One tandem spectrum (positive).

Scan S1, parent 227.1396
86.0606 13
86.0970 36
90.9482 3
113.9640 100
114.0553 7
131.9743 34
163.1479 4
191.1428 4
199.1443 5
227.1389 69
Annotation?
C11H19N2O3+; most likely C11H18N2O3 as [M+H]+. No structure assigned. Much of the strong signal is not assigned to this ion. tR 0.1 min.

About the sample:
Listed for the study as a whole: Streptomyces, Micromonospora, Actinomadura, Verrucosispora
Instrument: Q Exactive
Sample metadata: extract: ethyl acetate; method: Q Exactive, C18, positive mode; time: 7 days; material: bacterial culture crude extract; medium: medium A1; strain: PTE-041
Project: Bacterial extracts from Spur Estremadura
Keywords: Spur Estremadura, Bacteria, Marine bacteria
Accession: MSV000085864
